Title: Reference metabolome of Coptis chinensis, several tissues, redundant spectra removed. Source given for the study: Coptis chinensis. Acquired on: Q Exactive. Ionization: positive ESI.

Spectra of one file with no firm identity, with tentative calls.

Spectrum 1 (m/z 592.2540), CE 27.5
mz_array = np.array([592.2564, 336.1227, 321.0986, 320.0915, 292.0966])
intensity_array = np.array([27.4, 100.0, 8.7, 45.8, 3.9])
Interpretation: Candidate ion formulas, none certain: C33H38NO9+ (100% of fragment height). Assuming C33H38NO9+: fragment formulas: 336.1227 C20H18NO4+, 320.0915 C19H14NO4+.

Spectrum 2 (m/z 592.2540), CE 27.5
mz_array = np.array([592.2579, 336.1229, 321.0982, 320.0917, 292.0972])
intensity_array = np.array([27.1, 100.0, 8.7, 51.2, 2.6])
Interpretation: Candidate ion formulas, none certain: C33H38NO9+ (100% of fragment height). Assuming C33H38NO9+: main product ions: 336.1229 C20H18NO4+, 321.0982 C16H17O7+, 320.0917 C19H14NO4+.

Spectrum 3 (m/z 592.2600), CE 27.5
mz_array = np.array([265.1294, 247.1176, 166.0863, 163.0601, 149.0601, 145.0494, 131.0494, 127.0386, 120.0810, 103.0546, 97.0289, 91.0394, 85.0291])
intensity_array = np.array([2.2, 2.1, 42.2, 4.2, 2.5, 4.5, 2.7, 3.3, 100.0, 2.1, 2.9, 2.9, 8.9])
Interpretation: Candidate ion formulas, none certain: C26H42NO14+ (97% of fragment height). If right, neutral C26H38O14, [M+NH4]+. Assuming C26H42NO14+: fragments: 166.0863 C9H12NO2+, 163.0601 C6H11O5+, 145.0494 C6H9O4+, 85.0291 C4H5O2+.

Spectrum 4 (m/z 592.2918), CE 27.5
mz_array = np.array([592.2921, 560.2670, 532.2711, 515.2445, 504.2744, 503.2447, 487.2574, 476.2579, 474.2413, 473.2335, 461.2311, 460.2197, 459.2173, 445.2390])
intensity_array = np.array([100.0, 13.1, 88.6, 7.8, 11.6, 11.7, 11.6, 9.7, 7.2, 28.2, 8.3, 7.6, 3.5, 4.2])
ion = ["C35H38N5O4+ precursor", "C34H34N5O3+", "C33H34N5O2+", "C33H31N4O2+", "C32H34N5O+", "C32H31N4O2+", "", "C33H34NO2+", "", "C31H29N4O+", "", "", "", ""]
Interpretation: Ion formula probably C35H38N5O4+. Estimated probability 0.74.

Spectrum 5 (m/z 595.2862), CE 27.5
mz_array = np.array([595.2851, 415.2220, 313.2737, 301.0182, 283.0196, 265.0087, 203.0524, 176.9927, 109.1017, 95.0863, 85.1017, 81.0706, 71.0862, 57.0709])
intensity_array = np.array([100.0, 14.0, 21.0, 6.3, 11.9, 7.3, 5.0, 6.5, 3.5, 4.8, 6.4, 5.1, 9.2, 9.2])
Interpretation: Losses from the precursor: C6H12O6 to 415.2220. Small ions: 109.1017 C8H13+, 95.0863 C7H11+, 85.1017 C6H13+, 81.0706 C6H9+, 71.0862 C5H11+. Candidate ion formulas, none certain: C25H49NaO12P+ (76% of fragment height).

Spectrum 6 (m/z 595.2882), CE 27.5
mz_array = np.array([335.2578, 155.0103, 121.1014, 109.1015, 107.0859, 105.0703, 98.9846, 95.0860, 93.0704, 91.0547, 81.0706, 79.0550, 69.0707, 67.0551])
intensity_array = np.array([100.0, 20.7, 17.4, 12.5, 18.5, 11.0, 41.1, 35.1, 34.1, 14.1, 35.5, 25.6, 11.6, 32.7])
ion = ["C21H35O3+", "C3H8O5P+", "C9H13+", "C8H13+", "C8H11+", "C8H9+", "H4O4P+", "C7H11+", "C7H9+", "C7H7+", "C6H9+", "C6H7+", "C5H9+", "C5H7+"]
Interpretation: A weak lead: LPI 18:3, C27H47O12P, [M+H]+. Estimated probability 0.64.

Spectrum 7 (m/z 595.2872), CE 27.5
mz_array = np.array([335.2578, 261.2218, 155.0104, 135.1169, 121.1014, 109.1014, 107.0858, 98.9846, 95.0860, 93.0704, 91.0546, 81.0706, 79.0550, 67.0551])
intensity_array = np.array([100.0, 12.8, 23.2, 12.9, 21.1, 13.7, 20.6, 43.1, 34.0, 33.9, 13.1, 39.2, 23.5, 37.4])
ion = ["C21H35O3+", "C18H29O+", "C3H8O5P+", "C10H15+", "C9H13+", "C8H13+", "C8H11+", "H4O4P+", "C7H11+", "C7H9+", "C7H7+", "C6H9+", "C6H7+", "C5H7+"]
Interpretation: Probably LPI 18:3, C27H47O12P, as [M+H]+. Estimated probability 0.70.

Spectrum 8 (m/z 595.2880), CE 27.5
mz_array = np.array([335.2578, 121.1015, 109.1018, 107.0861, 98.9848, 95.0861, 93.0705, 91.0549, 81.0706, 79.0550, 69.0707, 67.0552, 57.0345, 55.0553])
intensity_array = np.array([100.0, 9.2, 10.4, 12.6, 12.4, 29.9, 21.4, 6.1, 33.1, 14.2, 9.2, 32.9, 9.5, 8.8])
ion = ["C21H35O3+", "C9H13+", "C8H13+", "C8H11+", "H4O4P+", "C7H11+", "C7H9+", "C7H7+", "C6H9+", "C6H7+", "C5H9+", "C5H7+", "C3H5O+", ""]
Interpretation: Probably LPI 18:3, C27H47O12P, as [M+H]+. Estimated probability 0.71.

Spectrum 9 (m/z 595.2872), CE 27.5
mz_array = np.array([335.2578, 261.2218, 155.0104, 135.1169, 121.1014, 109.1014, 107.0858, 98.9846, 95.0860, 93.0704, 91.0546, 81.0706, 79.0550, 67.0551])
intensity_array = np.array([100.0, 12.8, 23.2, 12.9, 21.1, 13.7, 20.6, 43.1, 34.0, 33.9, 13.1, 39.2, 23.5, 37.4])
ion = ["C21H35O3+", "C18H29O+", "C3H8O5P+", "C10H15+", "C9H13+", "C8H13+", "C8H11+", "H4O4P+", "C7H11+", "C7H9+", "C7H7+", "C6H9+", "C6H7+", "C5H7+"]
Interpretation: A weak lead: LPI 18:3, C27H47O12P, [M+H]+. Estimated probability 0.64.

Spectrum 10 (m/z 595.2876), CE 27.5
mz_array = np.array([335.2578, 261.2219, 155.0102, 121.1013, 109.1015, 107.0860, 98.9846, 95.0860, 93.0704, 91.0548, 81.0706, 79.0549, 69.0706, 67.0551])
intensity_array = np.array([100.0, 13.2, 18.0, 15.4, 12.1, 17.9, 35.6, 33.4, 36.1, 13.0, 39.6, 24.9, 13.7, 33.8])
ion = ["C21H35O3+", "C18H29O+", "C3H8O5P+", "C9H13+", "C8H13+", "C8H11+", "H4O4P+", "C7H11+", "C7H9+", "C7H7+", "C6H9+", "C6H7+", "C5H9+", "C5H7+"]
Interpretation: A weak lead: LPI 18:3, C27H47O12P, [M+H]+. Estimated probability 0.64.

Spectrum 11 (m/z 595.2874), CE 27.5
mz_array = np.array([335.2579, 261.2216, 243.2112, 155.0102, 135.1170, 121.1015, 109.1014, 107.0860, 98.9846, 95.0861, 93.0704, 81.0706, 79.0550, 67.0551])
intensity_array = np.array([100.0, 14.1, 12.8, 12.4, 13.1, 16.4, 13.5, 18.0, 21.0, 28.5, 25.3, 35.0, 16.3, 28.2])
ion = ["C21H35O3+", "C18H29O+", "C18H27+", "C3H8O5P+", "C10H15+", "C9H13+", "C8H13+", "C8H11+", "H4O4P+", "C7H11+", "C7H9+", "C6H9+", "C6H7+", "C5H7+"]
Interpretation: A weak lead: LPI 18:3, C27H47O12P, [M+H]+. Estimated probability 0.63.

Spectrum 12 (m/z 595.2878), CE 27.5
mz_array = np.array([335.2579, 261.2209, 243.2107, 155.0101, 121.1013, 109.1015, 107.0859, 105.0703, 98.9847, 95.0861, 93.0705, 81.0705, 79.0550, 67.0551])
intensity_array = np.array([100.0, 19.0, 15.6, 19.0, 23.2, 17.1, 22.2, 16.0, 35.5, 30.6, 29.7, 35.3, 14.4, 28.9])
ion = ["C21H35O3+", "C18H29O+", "C18H27+", "C3H8O5P+", "C9H13+", "C8H13+", "C8H11+", "C8H9+", "H4O4P+", "C7H11+", "C7H9+", "C6H9+", "C6H7+", "C5H7+"]
Interpretation: Probably LPI 18:3, C27H47O12P, as [M+H]+. Estimated probability 0.70.

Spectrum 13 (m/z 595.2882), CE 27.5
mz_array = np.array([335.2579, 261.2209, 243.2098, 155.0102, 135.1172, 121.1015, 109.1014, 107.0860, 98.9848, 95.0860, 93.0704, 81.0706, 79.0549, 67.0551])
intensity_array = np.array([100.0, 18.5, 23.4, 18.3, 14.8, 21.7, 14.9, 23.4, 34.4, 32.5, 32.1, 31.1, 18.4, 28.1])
ion = ["C21H35O3+", "C18H29O+", "", "C3H8O5P+", "C10H15+", "C9H13+", "C8H13+", "C8H11+", "H4O4P+", "C7H11+", "C7H9+", "C6H9+", "C6H7+", "C5H7+"]
Interpretation: A weak lead: LPI 18:3, C27H47O12P, [M+H]+. Estimated probability 0.70.

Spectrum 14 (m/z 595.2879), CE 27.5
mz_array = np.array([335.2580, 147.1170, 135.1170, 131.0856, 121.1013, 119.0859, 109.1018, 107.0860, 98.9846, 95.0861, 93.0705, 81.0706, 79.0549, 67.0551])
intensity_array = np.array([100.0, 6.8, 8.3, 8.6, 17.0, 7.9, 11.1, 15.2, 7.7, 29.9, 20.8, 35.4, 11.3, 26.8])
ion = ["C21H35O3+", "C11H15+", "C10H15+", "C10H11+", "C9H13+", "C9H11+", "C8H13+", "C8H11+", "H4O4P+", "C7H11+", "C7H9+", "C6H9+", "C6H7+", "C5H7+"]
Interpretation: Probably LPI 18:3, C27H47O12P, as [M+H]+. Estimated probability 0.72.

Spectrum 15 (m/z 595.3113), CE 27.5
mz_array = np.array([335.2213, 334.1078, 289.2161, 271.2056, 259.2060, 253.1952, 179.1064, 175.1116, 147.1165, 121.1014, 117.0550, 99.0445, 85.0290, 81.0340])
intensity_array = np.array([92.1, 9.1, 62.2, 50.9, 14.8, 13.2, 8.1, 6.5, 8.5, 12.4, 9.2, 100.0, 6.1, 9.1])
ion = ["C20H31O4+", "", "C19H29O2+", "C19H27O+", "C18H27O+", "C19H25+", "C11H15O2+", "C12H15O+", "C11H15+", "C9H13+", "C5H9O3+", "C5H7O2+", "C4H5O2+", "C5H5O+"]
Interpretation: Ion formula probably C31H47O11+. Estimated probability 0.84.

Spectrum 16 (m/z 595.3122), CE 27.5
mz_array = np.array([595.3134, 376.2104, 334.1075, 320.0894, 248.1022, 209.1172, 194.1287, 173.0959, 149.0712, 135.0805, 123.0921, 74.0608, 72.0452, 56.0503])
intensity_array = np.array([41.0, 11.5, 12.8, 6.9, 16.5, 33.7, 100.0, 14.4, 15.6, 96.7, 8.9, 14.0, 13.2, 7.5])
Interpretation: Small ions: 135.0805 C9H11O+, 123.0921 C7H11N2+, 74.0608 C3H8NO+.

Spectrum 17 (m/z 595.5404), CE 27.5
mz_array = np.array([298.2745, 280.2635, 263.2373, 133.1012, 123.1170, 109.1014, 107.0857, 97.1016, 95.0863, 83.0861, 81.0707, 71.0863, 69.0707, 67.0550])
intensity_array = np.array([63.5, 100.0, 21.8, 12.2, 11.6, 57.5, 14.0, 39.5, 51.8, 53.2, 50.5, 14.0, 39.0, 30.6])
ion = ["C18H36NO2+", "C18H34NO+", "C18H31O+", "C10H13+", "C9H15+", "C8H13+", "C8H11+", "C7H13+", "C7H11+", "C6H11+", "C6H9+", "C5H11+", "C5H9+", "C5H7+"]
Interpretation: Ion formula probably C36H71N2O4+. Estimated probability 0.81.

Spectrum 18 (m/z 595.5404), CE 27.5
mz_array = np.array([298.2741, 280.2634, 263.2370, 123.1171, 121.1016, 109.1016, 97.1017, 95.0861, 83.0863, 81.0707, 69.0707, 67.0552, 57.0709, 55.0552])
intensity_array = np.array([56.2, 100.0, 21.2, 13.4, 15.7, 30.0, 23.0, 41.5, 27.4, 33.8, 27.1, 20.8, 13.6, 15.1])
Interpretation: Possibly a dimer of the ion at 298.2741. Candidate ion formulas, none certain: C36H71N2O4+ (69% of fragment height). If right, neutral C36H70N2O4, [M+H]+. Assuming C36H71N2O4+: main product ions: 298.2741 C18H36NO2+, 280.2634 C18H34NO+, 263.2370 C18H31O+, 123.1171 C9H15+, 121.1016 C9H13+, 109.1016 C8H13+, 97.1017 C7H13+, 95.0861 C7H11+, 83.0863 C6H11+, 81.0707 C6H9+, 69.0707 C5H9+, 67.0552 C5H7+, 57.0709 C4H9+, 55.0552 C4H7+.

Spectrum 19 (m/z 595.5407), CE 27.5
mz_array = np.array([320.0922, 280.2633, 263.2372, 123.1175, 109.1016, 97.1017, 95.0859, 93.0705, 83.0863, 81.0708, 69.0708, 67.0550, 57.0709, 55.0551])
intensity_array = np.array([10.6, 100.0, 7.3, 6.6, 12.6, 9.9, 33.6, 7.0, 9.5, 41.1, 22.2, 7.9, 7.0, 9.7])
ion = ["", "C18H34NO+", "C18H31O+", "C9H15+", "C8H13+", "C7H13+", "C7H11+", "C7H9+", "C6H11+", "C6H9+", "C5H9+", "C5H7+", "C4H9+", "C4H7+"]
Interpretation: Ion formula probably C36H71N2O4+. Estimated probability 0.81.

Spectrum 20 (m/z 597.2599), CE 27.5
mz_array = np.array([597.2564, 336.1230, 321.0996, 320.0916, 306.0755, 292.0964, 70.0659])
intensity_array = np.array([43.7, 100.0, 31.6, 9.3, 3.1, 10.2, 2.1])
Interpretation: Candidate ion formulas, none certain: C35H37N2O7+ (95% of fragment height).

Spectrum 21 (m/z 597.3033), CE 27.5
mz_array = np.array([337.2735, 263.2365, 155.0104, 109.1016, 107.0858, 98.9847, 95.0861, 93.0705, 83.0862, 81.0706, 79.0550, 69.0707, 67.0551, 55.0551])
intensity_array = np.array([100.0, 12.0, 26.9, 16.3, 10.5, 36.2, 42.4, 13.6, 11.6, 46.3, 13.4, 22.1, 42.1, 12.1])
ion = ["C21H37O3+", "C18H31O+", "C3H8O5P+", "C8H13+", "C8H11+", "H4O4P+", "C7H11+", "C7H9+", "C6H11+", "C6H9+", "C6H7+", "C5H9+", "C5H7+", "C4H7+"]
Interpretation: A weak lead: LPI 18:2, C27H49O12P, [M+H]+. Estimated probability 0.59.

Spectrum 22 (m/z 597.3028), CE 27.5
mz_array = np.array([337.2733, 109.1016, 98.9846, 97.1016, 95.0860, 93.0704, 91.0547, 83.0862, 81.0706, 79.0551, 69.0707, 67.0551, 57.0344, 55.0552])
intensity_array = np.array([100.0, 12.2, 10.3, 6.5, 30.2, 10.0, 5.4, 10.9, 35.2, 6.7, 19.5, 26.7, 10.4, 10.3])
ion = ["C21H37O3+", "C8H13+", "H4O4P+", "C7H13+", "C7H11+", "C7H9+", "C7H7+", "C6H11+", "C6H9+", "C6H7+", "C5H9+", "C5H7+", "C3H5O+", "C4H7+"]
Interpretation: A weak lead: LPI 18:2, C27H49O12P, [M+H]+. Estimated probability 0.66.

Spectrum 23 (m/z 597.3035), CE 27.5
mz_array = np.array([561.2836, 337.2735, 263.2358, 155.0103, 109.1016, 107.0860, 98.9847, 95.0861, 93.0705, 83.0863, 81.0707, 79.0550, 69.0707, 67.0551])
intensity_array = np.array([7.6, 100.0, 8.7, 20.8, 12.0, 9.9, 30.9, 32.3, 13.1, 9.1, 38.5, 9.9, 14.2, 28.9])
ion = ["C27H46O10P+", "C21H37O3+", "", "C3H8O5P+", "C8H13+", "C8H11+", "H4O4P+", "C7H11+", "C7H9+", "C6H11+", "C6H9+", "C6H7+", "C5H9+", "C5H7+"]
Interpretation: A weak lead: LPI 18:2, C27H49O12P, [M+H]+. Estimated probability 0.59.

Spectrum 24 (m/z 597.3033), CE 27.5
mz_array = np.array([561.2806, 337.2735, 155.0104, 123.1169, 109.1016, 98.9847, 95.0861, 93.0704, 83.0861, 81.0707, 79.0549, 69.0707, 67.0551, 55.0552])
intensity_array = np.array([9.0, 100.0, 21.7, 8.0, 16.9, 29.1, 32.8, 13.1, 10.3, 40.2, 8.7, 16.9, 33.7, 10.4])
ion = ["C27H46O10P+", "C21H37O3+", "C3H8O5P+", "C9H15+", "C8H13+", "H4O4P+", "C7H11+", "C7H9+", "C6H11+", "C6H9+", "C6H7+", "C5H9+", "C5H7+", "C4H7+"]
Interpretation: A weak lead: LPI 18:2, C27H49O12P, [M+H]+. Estimated probability 0.59.

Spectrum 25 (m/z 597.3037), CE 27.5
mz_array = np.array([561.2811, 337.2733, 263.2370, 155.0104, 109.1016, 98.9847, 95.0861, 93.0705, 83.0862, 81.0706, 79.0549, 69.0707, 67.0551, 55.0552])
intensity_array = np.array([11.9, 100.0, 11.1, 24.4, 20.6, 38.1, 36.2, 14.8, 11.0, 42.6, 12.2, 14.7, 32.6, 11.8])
ion = ["C27H46O10P+", "C21H37O3+", "C18H31O+", "C3H8O5P+", "C8H13+", "H4O4P+", "C7H11+", "C7H9+", "C6H11+", "C6H9+", "C6H7+", "C5H9+", "C5H7+", "C4H7+"]
Interpretation: A weak lead: LPI 18:2, C27H49O12P, [M+H]+. Estimated probability 0.59.

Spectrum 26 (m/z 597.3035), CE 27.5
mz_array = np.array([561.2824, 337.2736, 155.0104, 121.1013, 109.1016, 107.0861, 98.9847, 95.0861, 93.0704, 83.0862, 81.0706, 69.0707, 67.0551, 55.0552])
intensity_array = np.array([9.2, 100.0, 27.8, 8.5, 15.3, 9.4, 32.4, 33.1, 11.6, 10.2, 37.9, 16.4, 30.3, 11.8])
ion = ["C27H46O10P+", "C21H37O3+", "C3H8O5P+", "C9H13+", "C8H13+", "C8H11+", "H4O4P+", "C7H11+", "C7H9+", "C6H11+", "C6H9+", "C5H9+", "C5H7+", "C4H7+"]
Interpretation: A weak lead: LPI 18:2, C27H49O12P, [M+H]+. Estimated probability 0.59.

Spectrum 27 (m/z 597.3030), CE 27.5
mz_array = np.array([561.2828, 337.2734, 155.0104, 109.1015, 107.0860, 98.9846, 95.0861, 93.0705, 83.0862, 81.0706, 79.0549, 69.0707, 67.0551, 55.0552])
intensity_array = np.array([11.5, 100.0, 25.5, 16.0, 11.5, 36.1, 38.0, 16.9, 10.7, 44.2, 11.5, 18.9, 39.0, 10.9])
ion = ["C27H46O10P+", "C21H37O3+", "C3H8O5P+", "C8H13+", "C8H11+", "H4O4P+", "C7H11+", "C7H9+", "C6H11+", "C6H9+", "C6H7+", "C5H9+", "C5H7+", "C4H7+"]
Interpretation: A weak lead: LPI 18:2, C27H49O12P, [M+H]+. Estimated probability 0.59.

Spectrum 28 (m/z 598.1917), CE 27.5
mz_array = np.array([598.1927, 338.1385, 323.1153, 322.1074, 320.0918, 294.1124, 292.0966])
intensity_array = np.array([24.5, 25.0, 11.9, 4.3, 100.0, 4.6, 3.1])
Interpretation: Candidate ion formulas, none certain: C30H32NO12+ (100% of fragment height). Assuming C30H32NO12+: assigned ions: 338.1385 C20H20NO4+, 322.1074 C19H16NO4+, 320.0918 C19H14NO4+, 294.1124 C18H16NO3+.

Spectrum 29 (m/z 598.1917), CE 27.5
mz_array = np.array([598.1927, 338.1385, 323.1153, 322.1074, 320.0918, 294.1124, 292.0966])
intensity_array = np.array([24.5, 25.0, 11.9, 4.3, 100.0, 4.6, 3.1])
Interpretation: Candidate ion formulas, none certain: C30H32NO12+ (100% of fragment height). Assuming C30H32NO12+: fragment formulas: 338.1385 C20H20NO4+, 322.1074 C19H16NO4+, 320.0918 C19H14NO4+, 294.1124 C18H16NO3+.
